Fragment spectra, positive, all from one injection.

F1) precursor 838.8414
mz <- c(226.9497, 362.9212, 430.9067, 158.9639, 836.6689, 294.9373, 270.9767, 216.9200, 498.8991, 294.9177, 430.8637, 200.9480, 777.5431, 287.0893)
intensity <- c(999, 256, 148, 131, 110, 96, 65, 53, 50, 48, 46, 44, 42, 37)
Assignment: Likely salt cluster ion: C12H8O20F6Na11+. Elutes at 10.5 min.

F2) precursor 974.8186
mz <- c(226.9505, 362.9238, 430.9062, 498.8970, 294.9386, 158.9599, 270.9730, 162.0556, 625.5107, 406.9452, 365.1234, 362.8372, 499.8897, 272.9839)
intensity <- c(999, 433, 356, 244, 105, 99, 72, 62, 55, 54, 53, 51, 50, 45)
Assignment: Tentative composition C63H108NO6+. This scan alone may not settle the call. Some main peaks are unassigned, so the spectrum may be mixed. Elutes at 11.3 min.

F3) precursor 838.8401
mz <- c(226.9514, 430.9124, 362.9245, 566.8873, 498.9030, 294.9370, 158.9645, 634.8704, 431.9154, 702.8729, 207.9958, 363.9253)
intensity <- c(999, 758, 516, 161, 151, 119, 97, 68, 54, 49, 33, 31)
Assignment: Likely salt cluster ion: C12H8O20F6Na11+. Elutes at 12.2 min.

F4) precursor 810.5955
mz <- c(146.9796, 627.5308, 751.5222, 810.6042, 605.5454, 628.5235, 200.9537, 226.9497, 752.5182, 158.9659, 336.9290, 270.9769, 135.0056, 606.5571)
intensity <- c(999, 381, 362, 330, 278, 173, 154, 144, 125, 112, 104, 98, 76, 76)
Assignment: Tentative composition C46H85NO8P+. Elutes at 11.2 min.

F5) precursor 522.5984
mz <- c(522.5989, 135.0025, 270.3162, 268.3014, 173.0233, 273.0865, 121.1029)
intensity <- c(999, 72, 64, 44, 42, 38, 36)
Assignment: Tentative composition C36H76N+. This scan alone may not settle the call. Elutes at 11.1 min.

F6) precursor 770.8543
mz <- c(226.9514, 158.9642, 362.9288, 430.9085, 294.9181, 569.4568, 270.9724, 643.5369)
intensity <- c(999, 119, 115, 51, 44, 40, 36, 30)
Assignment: Likely salt cluster ion: C11H7O18F6Na10+. Elutes at 10.4 min.

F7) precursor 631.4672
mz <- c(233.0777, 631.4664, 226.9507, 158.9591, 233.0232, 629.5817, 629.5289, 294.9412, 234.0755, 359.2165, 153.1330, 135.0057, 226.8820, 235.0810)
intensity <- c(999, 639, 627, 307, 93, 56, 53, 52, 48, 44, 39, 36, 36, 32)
label <- c("C11H14NaO4+", "C40H64NaO4+ precursor", NA, NA, NA, NA, NA, NA, NA, "C20H32NaO4+", NA, NA, NA, NA)
Assignment: Ion C40H64NaO4+, likely [M+Na]+ of C40H64O4; structure open. Elutes at 11.0 min.
Chance of each structure for C40H64O4 [M+Na]+: 0.14 CCC(CCC(C)C1CCC2C3CCC4CC(OC(=O)CCc5ccc(OC)c(OC)c5)CCC4(C)C3CCC12C)C(C)C (in silico) | 0.86 other

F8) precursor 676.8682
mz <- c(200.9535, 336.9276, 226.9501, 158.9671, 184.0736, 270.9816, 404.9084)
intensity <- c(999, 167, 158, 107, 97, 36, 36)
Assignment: Likely inorganic or metal-containing ion. Elutes at 12.3 min.

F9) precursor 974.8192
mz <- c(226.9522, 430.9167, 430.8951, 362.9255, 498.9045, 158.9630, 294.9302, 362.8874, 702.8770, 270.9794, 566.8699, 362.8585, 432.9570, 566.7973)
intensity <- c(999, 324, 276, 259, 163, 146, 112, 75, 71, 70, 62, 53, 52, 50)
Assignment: Tentative composition C63H108NO6+. This scan alone may not settle the call. Some main peaks are unassigned, so the spectrum may be mixed. Elutes at 11.6 min.

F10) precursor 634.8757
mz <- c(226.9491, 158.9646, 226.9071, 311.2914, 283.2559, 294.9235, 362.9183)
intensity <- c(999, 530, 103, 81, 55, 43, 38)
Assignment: Likely inorganic or metal-containing ion. Elutes at 12.1 min.

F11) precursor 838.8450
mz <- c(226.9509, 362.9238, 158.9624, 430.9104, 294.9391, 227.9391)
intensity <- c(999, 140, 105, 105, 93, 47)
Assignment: Likely salt cluster ion: C12H8O20F6Na11+. Elutes at 11.7 min.

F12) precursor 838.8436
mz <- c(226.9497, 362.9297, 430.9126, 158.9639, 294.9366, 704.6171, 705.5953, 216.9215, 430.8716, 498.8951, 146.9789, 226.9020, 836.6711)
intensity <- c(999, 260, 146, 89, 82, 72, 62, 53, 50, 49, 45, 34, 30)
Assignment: Likely salt cluster ion: C12H8O20F6Na11+. Elutes at 10.8 min.

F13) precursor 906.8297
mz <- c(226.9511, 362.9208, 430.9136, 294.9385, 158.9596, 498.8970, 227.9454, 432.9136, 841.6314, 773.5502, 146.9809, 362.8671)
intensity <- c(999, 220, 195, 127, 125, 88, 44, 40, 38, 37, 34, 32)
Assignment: Likely salt cluster ion: C13H13O26Na14+. Elutes at 10.9 min.

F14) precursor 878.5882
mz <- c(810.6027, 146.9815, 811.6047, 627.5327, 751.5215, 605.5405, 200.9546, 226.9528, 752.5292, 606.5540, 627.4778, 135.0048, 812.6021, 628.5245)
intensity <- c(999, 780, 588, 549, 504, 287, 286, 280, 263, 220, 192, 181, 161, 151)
label <- c(NA, "C2H5NaO4P+", NA, NA, NA, NA, "C4H3NaO6P+", NA, NA, NA, NA, "C5H4NaO3+", NA, NA)
Assignment: Tentative composition C47H86NNaO10P+. This ion alone may not settle the call. Elutes at 12.1 min.

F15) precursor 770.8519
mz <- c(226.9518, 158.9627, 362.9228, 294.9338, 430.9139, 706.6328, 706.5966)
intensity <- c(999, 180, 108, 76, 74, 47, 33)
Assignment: Likely salt cluster ion: C11H7O18F6Na10+. This scan alone may not settle the call. Elutes at 11.5 min.

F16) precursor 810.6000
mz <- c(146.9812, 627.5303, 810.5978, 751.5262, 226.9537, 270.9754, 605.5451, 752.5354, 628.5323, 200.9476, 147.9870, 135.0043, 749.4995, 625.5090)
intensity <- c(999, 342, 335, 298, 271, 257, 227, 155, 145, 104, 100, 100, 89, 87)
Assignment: The ion is C46H85NO8P+. This scan alone may not settle the call. Elutes at 11.7 min.

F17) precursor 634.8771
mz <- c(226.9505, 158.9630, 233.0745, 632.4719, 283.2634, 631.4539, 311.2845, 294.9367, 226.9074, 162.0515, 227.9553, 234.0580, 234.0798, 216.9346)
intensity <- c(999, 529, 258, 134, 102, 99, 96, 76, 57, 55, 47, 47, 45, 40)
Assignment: Likely inorganic or metal-containing ion. This scan alone may not settle the call. Elutes at 11.0 min.

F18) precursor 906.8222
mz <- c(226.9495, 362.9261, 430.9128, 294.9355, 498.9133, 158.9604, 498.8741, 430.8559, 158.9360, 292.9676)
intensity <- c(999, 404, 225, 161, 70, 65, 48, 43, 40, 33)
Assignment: Likely salt cluster ion: C13H13O26Na14+. This scan alone may not settle the call. Elutes at 12.0 min.

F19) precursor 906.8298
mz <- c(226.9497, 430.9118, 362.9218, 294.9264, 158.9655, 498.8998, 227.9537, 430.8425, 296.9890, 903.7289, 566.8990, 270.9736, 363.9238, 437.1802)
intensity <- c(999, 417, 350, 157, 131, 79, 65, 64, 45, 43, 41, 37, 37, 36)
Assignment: Likely salt cluster ion: C13H13O26Na14+. Elutes at 11.4 min.

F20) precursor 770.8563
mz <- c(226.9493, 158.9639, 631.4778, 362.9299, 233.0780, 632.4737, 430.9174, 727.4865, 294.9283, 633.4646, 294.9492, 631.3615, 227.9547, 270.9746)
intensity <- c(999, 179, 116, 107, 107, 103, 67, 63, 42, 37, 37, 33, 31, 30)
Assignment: Likely salt cluster ion: C11H7O18F6Na10+. Elutes at 11.0 min.

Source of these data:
Source given for the study: animalia
Mass spectrometer: maXis
Preparation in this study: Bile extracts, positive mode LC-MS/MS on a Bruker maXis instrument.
This injection: material: bile; method: positive mode LC-MS/MS, maXis
Title: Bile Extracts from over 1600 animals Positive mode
Keywords: Bile Acids, Animals, Bile Salts
Repository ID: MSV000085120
